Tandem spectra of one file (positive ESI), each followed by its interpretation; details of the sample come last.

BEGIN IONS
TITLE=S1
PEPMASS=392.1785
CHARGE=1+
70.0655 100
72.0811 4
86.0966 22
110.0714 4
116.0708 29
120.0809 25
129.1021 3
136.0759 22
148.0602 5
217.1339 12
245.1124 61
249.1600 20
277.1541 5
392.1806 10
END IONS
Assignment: Fragments with one fitting formula: 136.0759 C8H10NO+, 120.0809 C8H10N+, 116.0708 C5H10NO2+, 86.0966 C5H12N+, 70.0655 C4H8N+. Observed at 3.9 min.

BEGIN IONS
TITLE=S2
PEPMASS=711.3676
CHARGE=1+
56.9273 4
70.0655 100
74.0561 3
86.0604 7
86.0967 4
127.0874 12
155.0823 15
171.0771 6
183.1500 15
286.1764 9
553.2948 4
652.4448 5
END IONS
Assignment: Likely formula C31H50N8O11 ([M+H]+, ion C31H51N8O11+). Class: Polypeptides. Observed at 3.9 min.
Peak formulas, by exact mass: 70.0655: C4H8N+; 86.0604: C4H8NO+; 86.0967: C5H12N+; 127.0874: C6H11N2O+; 155.0823: C7H11N2O2+; 171.0771: C7H11N2O3+; 183.1500: C10H19N2O+; 286.1764: C13H24N3O4+; 553.2948: C20H41N8O10+

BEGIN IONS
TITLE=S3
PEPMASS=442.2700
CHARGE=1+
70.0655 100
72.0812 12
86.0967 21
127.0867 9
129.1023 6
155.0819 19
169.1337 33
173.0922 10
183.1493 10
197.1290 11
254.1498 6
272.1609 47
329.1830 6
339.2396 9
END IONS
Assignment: Formula candidates: C25H36N3O4+, score 0.67. If right, neutral C25H35N3O4, [M+H]+. Assuming C25H36N3O4+: fragments: 272.1609 C12H22N3O4+, 254.1498 C12H20N3O3+, 197.1290 C10H17N2O2+, 183.1493 C10H19N2O+, 173.0922 C7H13N2O3+, 169.1337 C9H17N2O+, 155.0819 C7H11N2O2+, 129.1023 C6H13N2O+, 127.0867 C6H11N2O+, 86.0967 C5H12N+, 72.0812 C4H10N+, 70.0655 C4H8N+. Observed at 3.9 min.

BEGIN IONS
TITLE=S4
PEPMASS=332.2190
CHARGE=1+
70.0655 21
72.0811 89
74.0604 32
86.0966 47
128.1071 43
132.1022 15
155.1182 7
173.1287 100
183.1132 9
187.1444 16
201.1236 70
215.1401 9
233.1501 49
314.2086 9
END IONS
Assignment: Likely formula C15H29N3O5 ([M+H]+, ion C15H30N3O5+). Observed at 4.0 min.
Candidates for C15H29N3O5 [M+H]+, with the chance of each: Thr-Val-Leu, CC(C)CC(NC(=O)C(NC(=O)C(N)C(C)O)C(C)C)C(=O)O (20%); Thr-Val-Ile, CCC(C)C(NC(=O)C(NC(=O)C(N)C(C)O)C(C)C)C(=O)O (14%); something else (66%)
Peak formulas, by exact mass: 70.0655: C4H8N+; 72.0811: C4H10N+; 74.0604: C3H8NO+; 86.0966: C5H12N+; 128.1071: C7H14NO+; 132.1022: C6H14NO2+; 155.1182: C8H15N2O+; 173.1287: C8H17N2O2+; 183.1132: C9H15N2O2+; 187.1444: C9H19N2O2+; 201.1236: C9H17N2O3+; 215.1401: C10H19N2O3+; 233.1501: C10H21N2O4+ loss of C5H9NO; 314.2086: C15H28N3O4+ loss of H2O

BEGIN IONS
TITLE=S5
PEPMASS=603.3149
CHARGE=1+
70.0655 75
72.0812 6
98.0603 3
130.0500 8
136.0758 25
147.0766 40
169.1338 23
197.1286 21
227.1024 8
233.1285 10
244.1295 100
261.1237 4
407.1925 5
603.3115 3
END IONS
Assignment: [M+H]+ of C29H42N6O8; probably CC(C)C(N)C(=O)N1CCCC1C(=O)NC(Cc1ccc(O)cc1)C(=O)N1CCCC1C(=O)NC(CCC(N)=O)C(=O)O or a near isomer. Class: Polypeptides. Observed at 4.0 min.
Candidates for C29H42N6O8 [M+H]+, with the chance of each: CC(C)C(N)C(=O)N1CCCC1C(=O)NC(Cc1ccc(O)cc1)C(=O)N1CCCC1C(=O)NC(CCC(N)=O)C(=O)O (79%); something else (21%)
Peak formulas, by exact mass: 70.0655: C4H8N+; 72.0812: C4H10N+; 130.0500: C5H8NO3+; 136.0758: C8H10NO+; 147.0766: C5H11N2O3+; 169.1338: C9H17N2O+; 197.1286: C10H17N2O2+; 227.1024: C10H15N2O4+; 233.1285: C13H17N2O2+; 244.1295: C10H18N3O4+; 261.1237: C14H17N2O3+; 407.1925: C19H27N4O6+; 603.3115: C29H43N6O8+ precursor

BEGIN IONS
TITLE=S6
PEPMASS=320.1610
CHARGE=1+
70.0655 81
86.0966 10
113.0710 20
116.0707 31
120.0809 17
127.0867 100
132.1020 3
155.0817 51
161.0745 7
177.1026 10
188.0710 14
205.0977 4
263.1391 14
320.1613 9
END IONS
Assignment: [M+H]+ of C16H21N3O4; a weak lead is Gly-Phe-Pro, NCC(=O)NC(Cc1ccccc1)C(=O)N1CCCC1C(=O)O or something close to it. Class: Carboxylic acids and derivatives. Observed at 4.0 min.
Candidates for C16H21N3O4 [M+H]+, with the chance of each: Gly-Phe-Pro, NCC(=O)NC(Cc1ccccc1)C(=O)N1CCCC1C(=O)O (34%); Gly-Pro-Phe, NCC(=O)N1CCCC1C(=O)NC(Cc1ccccc1)C(=O)O (15%); something else (51%)
Peak formulas, by exact mass: 70.0655: C4H8N+; 86.0966: C5H12N+; 113.0710: C5H9N2O+; 116.0707: C5H10NO2+; 120.0809: C8H10N+; 127.0867: C6H11N2O+; 155.0817: C7H11N2O2+; 177.1026: C10H13N2O+; 188.0710: C11H10NO2+; 263.1391: C14H19N2O3+ loss of C2H3NO; 320.1613: C16H22N3O4+ precursor

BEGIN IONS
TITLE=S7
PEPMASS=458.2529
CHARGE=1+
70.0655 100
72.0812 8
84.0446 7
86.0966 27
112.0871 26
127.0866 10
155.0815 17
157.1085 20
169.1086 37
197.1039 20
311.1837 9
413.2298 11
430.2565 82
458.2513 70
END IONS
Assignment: Ion formula probably C22H32N7O4+. Class: Carboxylic acids and derivatives. Observed at 4.0 min.
Candidates for C22H31N7O4 [M+H]+, with the chance of each: N=C(N)NCCCC1NC(=O)CNC(=O)C2CCCN2C(=O)C(Cc2ccccc2)NC1=O (in silico) (8%); N=C(N)NCCCC1NC(=O)C(Cc2ccccc2)NC(=O)C2CCCN2C(=O)CNC1=O (in silico) (4%); something else (88%)
Peak formulas, by exact mass: 70.0655: C4H8N+; 72.0812: C4H10N+; 84.0446: C4H6NO+; 86.0966: C5H12N+; 112.0871: C5H10N3+; 127.0866: C6H11N2O+; 155.0815: C7H11N2O2+; 157.1085: C6H13N4O+; 169.1086: C7H13N4O+; 197.1039: C8H13N4O2+; 311.1837: C13H23N6O3+; 413.2298: C21H29N6O3+ loss of CH3NO; 430.2565: C21H32N7O3+ loss of CO; 458.2513: C22H32N7O4+ precursor

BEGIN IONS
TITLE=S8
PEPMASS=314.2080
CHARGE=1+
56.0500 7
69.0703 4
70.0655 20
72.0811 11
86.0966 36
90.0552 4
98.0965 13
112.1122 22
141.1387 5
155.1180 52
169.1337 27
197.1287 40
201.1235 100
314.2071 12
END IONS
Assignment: Likely formula C15H27N3O4 ([M+H]+, ion C15H28N3O4+). Class: Carboxylic acids and derivatives. Observed at 4.0 min.
Peak formulas, by exact mass: 56.0500: C3H6N+; 70.0655: C4H8N+; 72.0811: C4H10N+; 86.0966: C5H12N+; 90.0552: C3H8NO2+; 98.0965: C6H12N+; 112.1122: C7H14N+; 141.1387: C8H17N2+; 155.1180: C8H15N2O+; 169.1337: C9H17N2O+; 197.1287: C10H17N2O2+; 201.1235: C9H17N2O3+; 314.2071: C15H28N3O4+ precursor

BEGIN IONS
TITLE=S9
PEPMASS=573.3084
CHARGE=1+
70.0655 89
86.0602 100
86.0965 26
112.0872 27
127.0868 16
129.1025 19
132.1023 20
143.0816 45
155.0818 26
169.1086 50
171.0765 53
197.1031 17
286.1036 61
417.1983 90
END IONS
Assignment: Fragments with one fitting formula: 171.0765 C7H11N2O3+, 169.1086 C7H13N4O+, 155.0818 C7H11N2O2+, 143.0816 C6H11N2O2+, 132.1023 C6H14NO2+, 129.1025 C6H13N2O+, 127.0868 C6H11N2O+, 112.0872 C5H10N3+, 86.0965 C5H12N+, 86.0602 C4H8NO+, 70.0655 C4H8N+. Observed at 4.1 min.

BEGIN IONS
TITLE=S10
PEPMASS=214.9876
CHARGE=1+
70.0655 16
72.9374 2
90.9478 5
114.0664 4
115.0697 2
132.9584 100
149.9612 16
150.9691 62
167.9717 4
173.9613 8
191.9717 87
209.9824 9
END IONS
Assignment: Reads as inorganic or metal-containing ion. Observed at 4.1 min.

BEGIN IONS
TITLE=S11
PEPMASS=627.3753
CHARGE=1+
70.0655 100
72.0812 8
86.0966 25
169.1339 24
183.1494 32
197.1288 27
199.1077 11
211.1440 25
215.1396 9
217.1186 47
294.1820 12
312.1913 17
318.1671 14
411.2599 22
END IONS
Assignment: [M+H]+ of C29H50N6O9; a weak lead is CCC(C)C(NC(=O)C1CCCN1C(=O)C(N)C(C)C)C(=O)NC(C(=O)N1CCCC1C(=O)NC(C(=O)O)C(C)O)C(C)O or something close to it. Class: Polypeptides. Observed at 4.1 min.
Candidates for C29H50N6O9 [M+H]+, with the chance of each: CCC(C)C(NC(=O)C1CCCN1C(=O)C(N)C(C)C)C(=O)NC(C(=O)N1CCCC1C(=O)NC(C(=O)O)C(C)O)C(C)O (12%); CC(C)CC(NC(=O)C1CCCN1C(=O)C(N)C(C)C)C(=O)NC(C(=O)N1CCCC1C(=O)NC(C(=O)O)C(C)O)C(C)O (in silico) (3%); something else (85%)
Peak formulas, by exact mass: 70.0655: C4H8N+; 72.0812: C4H10N+; 86.0966: C5H12N+; 169.1339: C9H17N2O+; 183.1494: C10H19N2O+; 197.1288: C10H17N2O2+; 199.1077: C9H15N2O3+; 211.1440: C11H19N2O2+; 215.1396: C10H19N2O3+; 217.1186: C9H17N2O4+; 294.1820: C15H24N3O3+; 318.1671: C13H24N3O6+

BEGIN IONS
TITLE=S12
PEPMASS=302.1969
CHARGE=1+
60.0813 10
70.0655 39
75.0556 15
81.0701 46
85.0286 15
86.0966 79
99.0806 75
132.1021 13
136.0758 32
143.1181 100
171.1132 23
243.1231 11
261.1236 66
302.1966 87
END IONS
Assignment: Ion formula probably C15H28NO5+. The call may need more than this one scan. Observed at 4.1 min.
Peak formulas, by exact mass: 60.0813: C3H10N+; 70.0655: C4H8N+; 81.0701: C6H9+; 85.0286: C4H5O2+; 86.0966: C5H12N+; 99.0806: C6H11O+; 132.1021: C6H14NO2+; 136.0758: C8H10NO+; 243.1231: C12H19O5+ loss of C3H9N; 302.1966: C15H28NO5+ precursor

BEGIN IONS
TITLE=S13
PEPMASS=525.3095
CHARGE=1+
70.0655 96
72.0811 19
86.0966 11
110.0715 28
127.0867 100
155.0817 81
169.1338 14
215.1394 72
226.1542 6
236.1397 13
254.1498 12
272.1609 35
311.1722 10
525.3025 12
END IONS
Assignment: Fragments with one fitting formula: 169.1338 C9H17N2O+, 155.0817 C7H11N2O2+, 127.0867 C6H11N2O+, 110.0715 C5H8N3+, 86.0966 C5H12N+, 72.0811 C4H10N+, 70.0655 C4H8N+. Observed at 4.2 min.

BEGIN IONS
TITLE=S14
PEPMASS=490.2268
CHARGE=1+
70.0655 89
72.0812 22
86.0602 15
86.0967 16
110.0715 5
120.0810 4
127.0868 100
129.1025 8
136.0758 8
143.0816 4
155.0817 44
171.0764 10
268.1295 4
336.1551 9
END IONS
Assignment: Fragments with one fitting formula: 171.0764 C7H11N2O3+, 155.0817 C7H11N2O2+, 136.0758 C8H10NO+, 129.1025 C6H13N2O+, 127.0868 C6H11N2O+, 86.0967 C5H12N+, 86.0602 C4H8NO+, 72.0812 C4H10N+, 70.0655 C4H8N+. Observed at 4.2 min.

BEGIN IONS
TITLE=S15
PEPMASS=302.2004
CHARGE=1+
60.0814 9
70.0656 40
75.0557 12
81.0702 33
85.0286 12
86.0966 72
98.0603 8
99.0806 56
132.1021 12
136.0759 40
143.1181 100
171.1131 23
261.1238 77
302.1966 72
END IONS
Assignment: Fragments with one fitting formula: 143.1181 C7H15N2O+, 99.0806 C6H11O+, 98.0603 C5H8NO+, 86.0966 C5H12N+, 85.0286 C4H5O2+, 81.0702 C6H9+, 75.0557 C2H7N2O+, 70.0656 C4H8N+, 60.0814 C3H10N+. Observed at 4.2 min.

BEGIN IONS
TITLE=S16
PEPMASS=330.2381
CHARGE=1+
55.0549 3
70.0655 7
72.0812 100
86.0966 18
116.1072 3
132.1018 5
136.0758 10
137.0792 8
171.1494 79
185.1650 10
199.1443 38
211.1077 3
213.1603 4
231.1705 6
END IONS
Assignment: Likely formula C16H31N3O4 ([M+H]+, ion C16H32N3O4+). Observed at 4.3 min.
Candidates for C16H31N3O4 [M+H]+, with the chance of each: Val-Val-Leu, CC(C)CC(NC(=O)C(NC(=O)C(N)C(C)C)C(C)C)C(=O)O (29%); Val-Val-Ile, CCC(C)C(NC(=O)C(NC(=O)C(N)C(C)C)C(C)C)C(=O)O (18%); something else (53%)
Peak formulas, by exact mass: 70.0655: C4H8N+; 72.0812: C4H10N+; 86.0966: C5H12N+; 132.1018: C6H14NO2+; 136.0758: C8H10NO+; 171.1494: C9H19N2O+; 185.1650: C10H21N2O+; 199.1443: C10H19N2O2+; 213.1603: C11H21N2O2+; 231.1705: C11H23N2O3+ loss of C5H9NO

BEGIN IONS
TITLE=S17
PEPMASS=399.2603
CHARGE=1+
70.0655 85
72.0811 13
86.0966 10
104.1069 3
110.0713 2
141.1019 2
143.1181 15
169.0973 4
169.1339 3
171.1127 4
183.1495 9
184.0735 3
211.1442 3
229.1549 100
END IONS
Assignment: [M+H]+ of C19H34N4O5; a weak lead is CCC(C)C(NC(=O)C1CCCN1C(=O)C(NC(=O)C(C)N)C(C)C)C(=O)O or something close to it. Observed at 4.3 min.
Candidates for C19H34N4O5 [M+H]+, with the chance of each: CCC(C)C(NC(=O)C1CCCN1C(=O)C(NC(=O)C(C)N)C(C)C)C(=O)O (36%); CC(C)CC(NC(=O)C1CCCN1C(=O)C(NC(=O)C(C)N)C(C)C)C(=O)O (in silico) (3%); something else (61%)
Peak formulas, by exact mass: 70.0655: C4H8N+; 72.0811: C4H10N+; 86.0966: C5H12N+; 143.1181: C7H15N2O+; 183.1495: C10H19N2O+; 229.1549: C11H21N2O3+

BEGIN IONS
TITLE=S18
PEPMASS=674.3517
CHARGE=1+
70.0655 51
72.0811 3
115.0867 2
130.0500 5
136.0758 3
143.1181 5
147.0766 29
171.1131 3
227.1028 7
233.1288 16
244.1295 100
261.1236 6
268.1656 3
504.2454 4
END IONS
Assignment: [M+H]+ of C32H47N7O9; a weak lead is CC(N)C(=O)NC(C(=O)N1CCCC1C(=O)NC(Cc1ccc(O)cc1)C(=O)N1CCCC1C(=O)NC(CCC(N)=O)C(=O)O)C(C)C or something close to it. Class: Carboxylic acids and derivatives. Observed at 4.3 min.
Candidates for C32H47N7O9 [M+H]+, with the chance of each: CC(N)C(=O)NC(C(=O)N1CCCC1C(=O)NC(Cc1ccc(O)cc1)C(=O)N1CCCC1C(=O)NC(CCC(N)=O)C(=O)O)C(C)C (37%); something else (63%)
Peak formulas, by exact mass: 70.0655: C4H8N+; 130.0500: C5H8NO3+; 143.1181: C7H15N2O+; 147.0766: C5H11N2O3+; 227.1028: C10H15N2O4+; 233.1288: C13H17N2O2+; 244.1295: C10H18N3O4+; 261.1236: C14H17N2O3+; 504.2454: C24H34N5O7+

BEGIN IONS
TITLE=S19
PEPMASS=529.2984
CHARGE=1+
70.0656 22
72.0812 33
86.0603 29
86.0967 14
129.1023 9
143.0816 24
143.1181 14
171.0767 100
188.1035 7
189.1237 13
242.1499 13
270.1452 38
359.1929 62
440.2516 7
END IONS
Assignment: Likely formula C23H40N6O8 ([M+H]+, ion C23H41N6O8+). Class: Carboxylic acids and derivatives. Observed at 4.3 min.
Peak formulas, by exact mass: 70.0656: C4H8N+; 72.0812: C4H10N+; 86.0603: C4H8NO+; 86.0967: C5H12N+; 129.1023: C6H13N2O+; 143.0816: C6H11N2O2+; 143.1181: C7H15N2O+; 171.0767: C7H11N2O3+; 188.1035: C7H14N3O3+; 189.1237: C8H17N2O3+; 242.1499: C11H20N3O3+; 270.1452: C12H20N3O4+; 359.1929: C15H27N4O6+; 440.2516: C20H34N5O6+ loss of C3H7NO2

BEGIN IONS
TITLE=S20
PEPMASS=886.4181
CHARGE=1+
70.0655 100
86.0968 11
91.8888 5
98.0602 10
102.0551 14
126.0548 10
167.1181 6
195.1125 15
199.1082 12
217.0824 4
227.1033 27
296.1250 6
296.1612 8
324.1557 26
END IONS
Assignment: Fragments with one fitting formula: 167.1181 C9H15N2O+, 126.0548 C6H8NO2+, 102.0551 C4H8NO2+, 98.0602 C5H8NO+, 86.0968 C5H12N+, 70.0655 C4H8N+. Observed at 4.3 min.

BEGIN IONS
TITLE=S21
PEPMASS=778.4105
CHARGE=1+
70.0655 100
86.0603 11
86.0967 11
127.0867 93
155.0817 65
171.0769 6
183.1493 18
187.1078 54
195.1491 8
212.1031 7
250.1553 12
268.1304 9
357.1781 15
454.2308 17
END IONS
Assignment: Likely formula C35H55N9O11 ([M+H]+, ion C35H56N9O11+). Observed at 4.4 min.
Candidates for C35H55N9O11 [M+H]+, with the chance of each: CC(C)CC(NC(=O)C1CCCN1C(=O)CN)C(=O)NCC(=O)N1CCCC1C(=O)N1CC(O)CC1C(=O)NCC(=O)N1CCCC1C(=O)NC(C)C(=O)O (in silico) (11%); something else (89%)
Peak formulas, by exact mass: 70.0655: C4H8N+; 86.0603: C4H8NO+; 86.0967: C5H12N+; 127.0867: C6H11N2O+; 155.0817: C7H11N2O2+; 171.0769: C7H11N2O3+; 183.1493: C10H19N2O+; 187.1078: C8H15N2O3+; 195.1491: C11H19N2O+; 212.1031: C9H14N3O3+; 250.1553: C13H20N3O2+

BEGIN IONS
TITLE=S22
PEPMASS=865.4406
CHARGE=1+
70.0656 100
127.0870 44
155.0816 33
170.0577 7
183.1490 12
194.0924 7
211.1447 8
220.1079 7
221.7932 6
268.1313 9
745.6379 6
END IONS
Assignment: Fragments with one fitting formula: 155.0816 C7H11N2O2+, 127.0870 C6H11N2O+, 70.0656 C4H8N+. Observed at 4.4 min.

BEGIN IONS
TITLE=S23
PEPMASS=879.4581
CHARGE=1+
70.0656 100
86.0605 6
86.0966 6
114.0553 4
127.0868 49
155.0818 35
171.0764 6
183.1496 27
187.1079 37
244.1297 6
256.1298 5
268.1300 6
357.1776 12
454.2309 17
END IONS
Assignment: Ion formula probably C39H63N10O13+. Observed at 4.4 min.
Peak formulas, by exact mass: 70.0656: C4H8N+; 86.0605: C4H8NO+; 86.0966: C5H12N+; 114.0553: C5H8NO2+; 127.0868: C6H11N2O+; 155.0818: C7H11N2O2+; 171.0764: C7H11N2O3+; 183.1496: C10H19N2O+; 187.1079: C8H15N2O3+; 244.1297: C10H18N3O4+; 256.1298: C11H18N3O4+

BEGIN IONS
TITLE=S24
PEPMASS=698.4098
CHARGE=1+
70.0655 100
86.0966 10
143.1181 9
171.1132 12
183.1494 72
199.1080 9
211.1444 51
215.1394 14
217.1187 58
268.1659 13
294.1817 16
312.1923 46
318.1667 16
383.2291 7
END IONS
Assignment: Likely formula C32H55N7O10 ([M+H]+, ion C32H56N7O10+). Observed at 4.4 min.
Peak formulas, by exact mass: 70.0655: C4H8N+; 86.0966: C5H12N+; 143.1181: C7H15N2O+; 171.1132: C8H15N2O2+; 183.1494: C10H19N2O+; 199.1080: C9H15N2O3+; 211.1444: C11H19N2O2+; 215.1394: C10H19N2O3+; 217.1187: C9H17N2O4+; 268.1659: C13H22N3O3+; 294.1817: C15H24N3O3+; 312.1923: C15H26N3O4+

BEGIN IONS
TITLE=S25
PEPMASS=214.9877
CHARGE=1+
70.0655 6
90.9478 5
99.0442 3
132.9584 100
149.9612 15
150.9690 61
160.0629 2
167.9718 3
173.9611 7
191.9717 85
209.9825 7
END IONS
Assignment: Reads as inorganic or metal-containing ion. Observed at 4.4 min.

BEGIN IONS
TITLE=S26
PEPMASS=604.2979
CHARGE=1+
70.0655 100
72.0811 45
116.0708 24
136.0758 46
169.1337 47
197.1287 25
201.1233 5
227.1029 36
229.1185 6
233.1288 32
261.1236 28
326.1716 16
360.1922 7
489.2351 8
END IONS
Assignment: [M+H]+ of C29H41N5O9; a weak lead is beta-casochemotide-1, CC(C)C(NC(=O)C1CCCN1C(=O)C(N)Cc1ccc(O)cc1)C(=O)NC(CCC(=O)O)C(=O)N1CCCC1C(=O)O or something close to it. Class: Polypeptides. Observed at 4.4 min.
Candidates for C29H41N5O9 [M+H]+, with the chance of each: beta-casochemotide-1, CC(C)C(NC(=O)C1CCCN1C(=O)C(N)Cc1ccc(O)cc1)C(=O)NC(CCC(=O)O)C(=O)N1CCCC1C(=O)O (50%); something else (50%)
Peak formulas, by exact mass: 70.0655: C4H8N+; 72.0811: C4H10N+; 116.0708: C5H10NO2+; 136.0758: C8H10NO+; 169.1337: C9H17N2O+; 197.1287: C10H17N2O2+; 201.1233: C9H17N2O3+; 227.1029: C10H15N2O4+; 229.1185: C10H17N2O4+; 233.1288: C13H17N2O2+; 261.1236: C14H17N2O3+; 326.1716: C15H24N3O5+; 360.1922: C19H26N3O4+; 489.2351: C24H33N4O7+

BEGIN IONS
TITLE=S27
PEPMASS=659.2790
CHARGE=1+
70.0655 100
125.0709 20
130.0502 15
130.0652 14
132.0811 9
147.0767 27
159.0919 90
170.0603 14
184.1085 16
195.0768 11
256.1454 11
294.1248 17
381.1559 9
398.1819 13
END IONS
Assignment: [M+H]+ of C29H38N8O10; probably NC(=O)CCC(NC(=O)C(CC(=O)O)NC(=O)C(Cc1c[nH]c2ccccc12)NC(=O)C1CCCN1C(=O)C(N)CC(N)=O)C(=O)O or a near isomer. Class: Polypeptides. Observed at 4.6 min.
Candidates for C29H38N8O10 [M+H]+, with the chance of each: NC(=O)CCC(NC(=O)C(CC(=O)O)NC(=O)C(Cc1c[nH]c2ccccc12)NC(=O)C1CCCN1C(=O)C(N)CC(N)=O)C(=O)O (74%); something else (26%)
Peak formulas, by exact mass: 70.0655: C4H8N+; 125.0709: C6H9N2O+; 130.0502: C5H8NO3+; 130.0652: C9H8N+; 132.0811: C9H10N+; 147.0767: C5H11N2O3+; 159.0919: C10H11N2+; 170.0603: C11H8NO+; 184.1085: C8H14N3O2+; 195.0768: C9H11N2O3+; 256.1454: C15H18N3O+; 294.1248: C17H16N3O2+

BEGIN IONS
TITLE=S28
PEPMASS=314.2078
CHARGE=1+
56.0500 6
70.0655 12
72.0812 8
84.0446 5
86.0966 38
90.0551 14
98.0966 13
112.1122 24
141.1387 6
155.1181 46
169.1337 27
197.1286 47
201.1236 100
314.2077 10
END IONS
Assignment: Likely formula C15H27N3O4 ([M+H]+, ion C15H28N3O4+). Observed at 4.6 min.
Peak formulas, by exact mass: 56.0500: C3H6N+; 70.0655: C4H8N+; 72.0812: C4H10N+; 84.0446: C4H6NO+; 86.0966: C5H12N+; 90.0551: C3H8NO2+; 98.0966: C6H12N+; 112.1122: C7H14N+; 141.1387: C8H17N2+; 155.1181: C8H15N2O+; 169.1337: C9H17N2O+; 197.1286: C10H17N2O2+; 201.1236: C9H17N2O3+; 314.2077: C15H28N3O4+ precursor

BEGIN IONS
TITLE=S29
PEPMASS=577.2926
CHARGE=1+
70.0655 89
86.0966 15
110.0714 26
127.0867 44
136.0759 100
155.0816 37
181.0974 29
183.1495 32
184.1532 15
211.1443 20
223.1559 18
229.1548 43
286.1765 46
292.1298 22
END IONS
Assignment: Fragments with one fitting formula: 155.0816 C7H11N2O2+, 136.0759 C8H10NO+, 127.0867 C6H11N2O+, 110.0714 C5H8N3+, 86.0966 C5H12N+, 70.0655 C4H8N+. Observed at 4.6 min.

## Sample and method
Organism or sample type: Bacteroides thetaiotaomicron
MS platform: Q Exactive
Time: 0 h
Treatment: Beef extract
Strain: VPI-5482
Extract: C18 SPE, methanol-water (1:1)
Method: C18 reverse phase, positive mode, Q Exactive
Medium: PSB
Study: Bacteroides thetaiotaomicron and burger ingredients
